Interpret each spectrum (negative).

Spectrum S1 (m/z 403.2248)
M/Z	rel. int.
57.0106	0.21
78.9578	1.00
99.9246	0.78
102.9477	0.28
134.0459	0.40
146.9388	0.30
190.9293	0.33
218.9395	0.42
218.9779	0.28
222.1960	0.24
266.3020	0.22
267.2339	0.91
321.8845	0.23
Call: Tentatively CCCCCCC1CC1CCCCCCCC(=O)OCC1COP(=O)(O)O1 (C20H37O6P, [M-H]-). Much of the strong signal is not assigned to this ion. The spectrum may be mixed. Retention 59 s. Collision energy 40.

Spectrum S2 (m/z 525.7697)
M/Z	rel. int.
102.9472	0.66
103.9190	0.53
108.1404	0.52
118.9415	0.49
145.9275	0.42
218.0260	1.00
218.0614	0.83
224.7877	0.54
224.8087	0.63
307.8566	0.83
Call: Reads as inorganic or metal-containing ion. Confidence 0.65. Retention 55 s. Collision energy 40.

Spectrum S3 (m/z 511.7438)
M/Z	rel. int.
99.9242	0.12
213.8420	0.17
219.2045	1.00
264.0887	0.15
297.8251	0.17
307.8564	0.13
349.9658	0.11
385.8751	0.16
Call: Reads as inorganic or metal-containing ion. Confidence 0.65. Retention 47 s. Collision energy 40.

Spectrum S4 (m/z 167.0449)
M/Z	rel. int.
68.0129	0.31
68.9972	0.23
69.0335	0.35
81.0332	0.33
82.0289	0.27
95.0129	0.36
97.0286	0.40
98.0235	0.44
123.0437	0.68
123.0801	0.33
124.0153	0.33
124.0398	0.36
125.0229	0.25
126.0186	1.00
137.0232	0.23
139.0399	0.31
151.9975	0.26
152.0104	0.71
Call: Precursor loses HNCO to 124.0398. The spectrum may be mixed. Retention 33 s. Collision energy 40.

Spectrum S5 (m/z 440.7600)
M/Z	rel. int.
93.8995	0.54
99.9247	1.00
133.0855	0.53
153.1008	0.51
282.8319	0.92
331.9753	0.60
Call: Reads as inorganic or metal-containing ion. Confidence 0.65. The spectrum may be mixed. Retention 45 s. Collision energy 40.

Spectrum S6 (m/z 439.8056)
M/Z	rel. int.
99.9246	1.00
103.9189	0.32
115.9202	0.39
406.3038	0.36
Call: Reads as inorganic or metal-containing ion. Confidence 0.65. Retention 46 s. Collision energy 40.

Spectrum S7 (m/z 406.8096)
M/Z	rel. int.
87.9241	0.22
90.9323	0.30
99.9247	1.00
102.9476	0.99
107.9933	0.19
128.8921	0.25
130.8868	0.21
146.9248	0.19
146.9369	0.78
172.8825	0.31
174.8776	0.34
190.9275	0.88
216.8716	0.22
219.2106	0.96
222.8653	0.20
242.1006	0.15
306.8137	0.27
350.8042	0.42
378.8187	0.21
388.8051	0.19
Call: Reads as inorganic or metal-containing ion. Confidence 0.80. The spectrum may be mixed. Retention 45 s. Collision energy 40.

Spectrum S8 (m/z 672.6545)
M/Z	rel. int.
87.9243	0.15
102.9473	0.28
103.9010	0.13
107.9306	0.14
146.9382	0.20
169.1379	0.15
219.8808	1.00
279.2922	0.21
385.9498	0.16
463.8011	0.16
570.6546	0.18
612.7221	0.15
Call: Reads as inorganic or metal-containing ion. Confidence 0.65. Retention 39 s. Collision energy 40.

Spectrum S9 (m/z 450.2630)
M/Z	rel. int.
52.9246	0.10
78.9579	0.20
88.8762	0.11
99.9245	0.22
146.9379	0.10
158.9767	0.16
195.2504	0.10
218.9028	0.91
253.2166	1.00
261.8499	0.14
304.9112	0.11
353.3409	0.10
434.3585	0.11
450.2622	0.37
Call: C21H41NO7P-; most likely C21H42NO7P as [M-H]-. No structure assigned. Much of the strong signal is not assigned to this ion. The spectrum may be mixed. Retention 42 s. Collision energy 40.

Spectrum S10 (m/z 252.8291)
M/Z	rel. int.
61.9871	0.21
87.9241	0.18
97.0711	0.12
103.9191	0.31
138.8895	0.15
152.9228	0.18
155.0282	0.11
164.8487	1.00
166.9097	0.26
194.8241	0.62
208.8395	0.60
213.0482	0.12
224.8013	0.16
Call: Reads as inorganic or metal-containing ion. Confidence 0.80. The spectrum may be mixed. Retention 45 s. Collision energy 40.

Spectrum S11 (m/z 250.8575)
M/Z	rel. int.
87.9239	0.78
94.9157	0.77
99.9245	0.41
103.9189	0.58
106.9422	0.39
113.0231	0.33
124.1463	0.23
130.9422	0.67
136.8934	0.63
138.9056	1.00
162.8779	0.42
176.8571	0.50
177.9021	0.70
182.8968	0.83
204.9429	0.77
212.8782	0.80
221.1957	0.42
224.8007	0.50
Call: Reads as inorganic or metal-containing ion. Confidence 0.80. The spectrum may be mixed. Retention 47 s. Collision energy 40.

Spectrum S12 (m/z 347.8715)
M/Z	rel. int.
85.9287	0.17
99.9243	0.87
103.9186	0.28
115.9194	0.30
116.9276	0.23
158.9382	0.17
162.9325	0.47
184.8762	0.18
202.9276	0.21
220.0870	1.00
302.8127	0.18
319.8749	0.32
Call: Reads as inorganic or metal-containing ion. Confidence 0.65. Retention 44 s. Collision energy 40.

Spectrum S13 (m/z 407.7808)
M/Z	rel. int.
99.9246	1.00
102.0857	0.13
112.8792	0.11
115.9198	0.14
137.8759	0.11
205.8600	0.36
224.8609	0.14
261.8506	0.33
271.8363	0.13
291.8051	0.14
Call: Reads as inorganic or metal-containing ion. Confidence 0.80. Retention 61 s. Collision energy 40.

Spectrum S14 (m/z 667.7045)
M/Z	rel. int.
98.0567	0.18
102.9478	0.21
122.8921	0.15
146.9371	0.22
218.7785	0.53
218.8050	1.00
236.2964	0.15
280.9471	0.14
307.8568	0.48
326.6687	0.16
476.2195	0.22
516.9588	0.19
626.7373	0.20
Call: Reads as inorganic or metal-containing ion. Confidence 0.65. Retention 46 s. Collision energy 40.

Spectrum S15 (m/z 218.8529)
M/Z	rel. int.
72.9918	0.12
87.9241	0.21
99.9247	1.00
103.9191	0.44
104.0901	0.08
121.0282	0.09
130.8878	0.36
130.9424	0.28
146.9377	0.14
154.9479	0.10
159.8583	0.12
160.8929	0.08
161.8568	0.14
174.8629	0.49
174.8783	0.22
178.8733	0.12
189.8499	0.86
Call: Reads as inorganic or metal-containing ion. Confidence 0.65. The spectrum may be mixed. Retention 48 s. Collision energy 40.

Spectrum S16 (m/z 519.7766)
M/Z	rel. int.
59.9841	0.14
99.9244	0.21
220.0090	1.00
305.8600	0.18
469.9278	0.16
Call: Reads as inorganic or metal-containing ion. Confidence 0.65. Retention 53 s. Collision energy 40.

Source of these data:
Source: Edwardsiella tarda
Mass spectrometer: Agilent 6470A
Medium: M9 minimal medium
Treatment: control (no arginine)
Time: 5 h
Material: Bacterial cells
Strain: ATCC 15947
This injection: sample source: Wild-type
Dataset: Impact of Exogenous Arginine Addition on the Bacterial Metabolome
